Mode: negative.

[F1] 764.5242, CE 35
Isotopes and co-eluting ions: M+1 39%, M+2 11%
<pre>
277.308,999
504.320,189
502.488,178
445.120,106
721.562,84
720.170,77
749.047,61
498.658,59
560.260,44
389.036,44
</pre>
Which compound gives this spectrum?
Best ion formula, uncertain: C43H75NO8P-. This ion alone may not settle the call. Some main peaks are unassigned, so the spectrum may be mixed. Elutes at 85.7 min.

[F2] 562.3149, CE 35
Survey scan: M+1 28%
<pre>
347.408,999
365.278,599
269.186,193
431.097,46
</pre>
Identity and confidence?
Best ion formula, uncertain: C25H50NNaO9P-. This ion alone may not settle the call. Some main peaks are unassigned, so the spectrum may be mixed. Elutes at 88.0 min.

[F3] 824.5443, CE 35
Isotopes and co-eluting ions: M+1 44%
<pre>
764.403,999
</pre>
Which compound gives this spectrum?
Best ion formula, uncertain: C45H79NO10P-. A better scan would help confirm this. Some main peaks are unassigned, so the spectrum may be mixed. Elutes at 86.3 min.

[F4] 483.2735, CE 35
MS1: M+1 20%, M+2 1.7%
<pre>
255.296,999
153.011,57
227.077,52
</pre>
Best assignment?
Best ion formula, uncertain: C22H44O9P-. Some main peaks are unassigned, so the spectrum may be mixed. Elutes at 86.4 min.

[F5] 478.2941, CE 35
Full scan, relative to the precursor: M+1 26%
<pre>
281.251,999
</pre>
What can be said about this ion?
Best ion formula, uncertain: C23H45NO7P-. A better scan would help confirm this. Elutes at 84.4 min.

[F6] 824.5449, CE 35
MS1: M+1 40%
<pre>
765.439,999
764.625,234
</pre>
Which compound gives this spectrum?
Best ion formula, uncertain: C45H79NO10P-. Some main peaks are unassigned, so the spectrum may be mixed. Elutes at 87.2 min.

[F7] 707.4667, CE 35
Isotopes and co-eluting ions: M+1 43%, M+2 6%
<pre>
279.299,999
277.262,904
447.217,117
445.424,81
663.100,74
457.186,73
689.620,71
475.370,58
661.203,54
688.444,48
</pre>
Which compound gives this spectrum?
Best ion formula, uncertain: C40H68O8P-. A better scan would help confirm this. Some main peaks are unassigned, so the spectrum may be mixed. Elutes at 87.7 min.

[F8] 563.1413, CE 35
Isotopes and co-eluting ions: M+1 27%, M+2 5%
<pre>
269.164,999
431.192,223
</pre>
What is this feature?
Ion formula C26H27O14-; adduct and structure open. A better scan would help confirm this. Some main peaks are unassigned, so the spectrum may be mixed. Elutes at 88.9 min.

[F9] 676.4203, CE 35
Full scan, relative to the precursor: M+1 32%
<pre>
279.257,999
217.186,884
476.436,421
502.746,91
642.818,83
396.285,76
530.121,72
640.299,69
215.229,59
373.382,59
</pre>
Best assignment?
Best ion formula, uncertain: C34H63NO10P-. A better scan would help confirm this. Elutes at 84.3 min.

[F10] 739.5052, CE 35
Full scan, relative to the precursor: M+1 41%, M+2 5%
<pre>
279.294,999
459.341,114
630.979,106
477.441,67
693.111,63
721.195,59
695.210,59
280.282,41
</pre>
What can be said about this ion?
Tentative formulas, best first: C47H67N2O5- (41% of fragment height). Elutes at 85.2 min.

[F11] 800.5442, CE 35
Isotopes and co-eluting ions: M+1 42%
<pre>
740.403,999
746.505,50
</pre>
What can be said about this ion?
Best ion formula, uncertain: C43H79NO10P-. Some main peaks are unassigned, so the spectrum may be mixed. Elutes at 88.8 min.

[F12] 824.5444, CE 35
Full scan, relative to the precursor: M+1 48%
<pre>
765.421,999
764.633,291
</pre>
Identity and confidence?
Best ion formula, uncertain: C45H79NO10P-. Some main peaks are unassigned, so the spectrum may be mixed. Elutes at 85.5 min.

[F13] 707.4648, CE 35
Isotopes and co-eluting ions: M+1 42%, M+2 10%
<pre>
279.266,999 = C17H36NaO-
277.314,882
445.255,105
689.200,83
427.251,65
474.381,65
663.171,60
447.245,60
403.331,46
321.093,42
</pre>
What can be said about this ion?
Tentatively CCCCCC=CCC=CCCCCCCCC(=O)OC(COC(=O)CCCCCCCCCCCCCCC)COP(=O)(O)OC or a related isomer (C38H71O8P, [M+Na-2H]-). This ion alone may not settle the call. (p = 0.68). Elutes at 84.1 min.

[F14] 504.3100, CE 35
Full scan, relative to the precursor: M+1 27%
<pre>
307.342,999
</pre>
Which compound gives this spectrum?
Best ion formula, uncertain: C25H47NO7P-. A better scan would help confirm this. Some main peaks are unassigned, so the spectrum may be mixed. Elutes at 88.6 min.

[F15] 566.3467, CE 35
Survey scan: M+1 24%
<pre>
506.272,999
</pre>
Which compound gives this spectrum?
Best ion formula, uncertain: C27H53NO9P-. A better scan would help confirm this. Some main peaks are unassigned, so the spectrum may be mixed. Elutes at 88.2 min.

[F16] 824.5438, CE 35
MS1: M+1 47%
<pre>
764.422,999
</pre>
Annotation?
Best ion formula, uncertain: C45H79NO10P-. A better scan would help confirm this. Some main peaks are unassigned, so the spectrum may be mixed. Elutes at 84.5 min.

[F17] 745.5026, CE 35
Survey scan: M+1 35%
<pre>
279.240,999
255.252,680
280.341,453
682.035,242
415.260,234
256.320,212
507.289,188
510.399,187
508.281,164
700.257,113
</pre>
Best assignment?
Likely formula C40H75O10P ([M-H]-, ion C40H74O10P-). Some main peaks are unassigned, so the spectrum may be mixed. Elutes at 85.6 min.

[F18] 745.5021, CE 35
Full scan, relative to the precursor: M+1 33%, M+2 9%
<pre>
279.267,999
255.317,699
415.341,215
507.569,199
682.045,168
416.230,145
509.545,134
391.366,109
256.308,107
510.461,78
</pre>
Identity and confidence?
Best ion formula, uncertain: C40H74O10P-. This ion alone may not settle the call. Some main peaks are unassigned, so the spectrum may be mixed. Elutes at 87.8 min.

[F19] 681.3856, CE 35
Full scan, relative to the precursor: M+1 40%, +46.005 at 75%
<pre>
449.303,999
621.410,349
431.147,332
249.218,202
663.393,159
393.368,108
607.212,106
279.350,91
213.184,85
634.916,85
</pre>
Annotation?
Best ion formula, uncertain: C36H57O12-. A better scan would help confirm this. Some main peaks are unassigned, so the spectrum may be mixed. Elutes at 88.1 min.

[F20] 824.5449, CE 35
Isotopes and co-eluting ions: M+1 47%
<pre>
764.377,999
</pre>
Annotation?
Best ion formula, uncertain: C45H79NO10P-. A better scan would help confirm this. Some main peaks are unassigned, so the spectrum may be mixed. Elutes at 87.9 min.

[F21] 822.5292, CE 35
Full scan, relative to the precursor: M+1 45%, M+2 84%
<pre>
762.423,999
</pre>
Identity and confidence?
Best ion formula, uncertain: C45H77NO10P-. A better scan would help confirm this. Some main peaks are unassigned, so the spectrum may be mixed. Elutes at 84.6 min.

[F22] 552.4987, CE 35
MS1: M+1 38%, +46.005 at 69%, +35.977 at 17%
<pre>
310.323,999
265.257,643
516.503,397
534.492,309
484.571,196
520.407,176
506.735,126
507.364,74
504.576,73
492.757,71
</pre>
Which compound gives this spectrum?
Best ion formula, uncertain: C34H66NO4-. Elutes at 88.7 min.

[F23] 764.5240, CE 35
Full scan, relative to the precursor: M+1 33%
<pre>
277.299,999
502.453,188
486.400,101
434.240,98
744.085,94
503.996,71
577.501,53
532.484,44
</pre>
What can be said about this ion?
Best ion formula, uncertain: C43H75NO8P-. This ion alone may not settle the call. Some main peaks are unassigned, so the spectrum may be mixed. Elutes at 84.3 min.

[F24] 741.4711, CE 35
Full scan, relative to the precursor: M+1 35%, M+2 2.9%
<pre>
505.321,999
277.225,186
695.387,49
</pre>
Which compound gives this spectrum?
Unassigned. Elutes at 88.4 min.

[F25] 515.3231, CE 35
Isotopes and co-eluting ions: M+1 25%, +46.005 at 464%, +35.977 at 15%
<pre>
279.197,999 = C17H27O3-
253.164,57
</pre>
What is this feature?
Best ion formula, uncertain: C27H47O9-. A better scan would help confirm this. (p = 0.78). Elutes at 86.2 min.

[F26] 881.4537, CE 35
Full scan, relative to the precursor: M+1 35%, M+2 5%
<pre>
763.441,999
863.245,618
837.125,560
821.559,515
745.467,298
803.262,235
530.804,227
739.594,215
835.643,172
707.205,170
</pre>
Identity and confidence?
Best ion formula, uncertain: C45H69O17-. Some main peaks are unassigned, so the spectrum may be mixed. Elutes at 87.4 min.

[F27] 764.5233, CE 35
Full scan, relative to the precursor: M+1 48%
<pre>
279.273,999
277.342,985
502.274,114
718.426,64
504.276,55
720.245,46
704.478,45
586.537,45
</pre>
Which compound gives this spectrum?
Best ion formula, uncertain: C43H75NO8P-. This ion alone may not settle the call. Some main peaks are unassigned, so the spectrum may be mixed. Elutes at 84.9 min.

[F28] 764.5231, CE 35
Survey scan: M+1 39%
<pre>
279.210,999 = C14H32O3P-
502.426,167 = C32H56NO3-
504.273,92 = C24H43NO8P-
484.574,72
718.519,45 = C42H73NO6P- (loss of CH2O2)
668.085,43
745.602,41
</pre>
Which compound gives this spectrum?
Tentatively the lipid PE 38:5 (C43H76NO8P, [M-H]-). This ion alone may not settle the call. (p = 0.55). Elutes at 83.8 min.

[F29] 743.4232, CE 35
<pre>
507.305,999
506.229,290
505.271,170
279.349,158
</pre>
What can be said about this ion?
Tentative formulas, best first: C39H59N4O10- (78% of fragment height). The spectrum may be mixed. Elutes at 86.4 min.

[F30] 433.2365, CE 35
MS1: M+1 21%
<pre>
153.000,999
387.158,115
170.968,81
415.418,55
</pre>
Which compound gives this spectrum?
Best ion formula, uncertain: C21H38O7P-. Some main peaks are unassigned, so the spectrum may be mixed. Elutes at 86.4 min.

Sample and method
Listed for the study as a whole: Petroselinum crispum, blank sample
Mass spectrometer: LTQ-FT (Thermo Fisher Scientific)
Sample: organism: Petroselinum crispum; tissue: shoot; cultivar: Paramount; treatment: greenhouse grown, 34S labeled
Project: LC-MS analysis of parsley
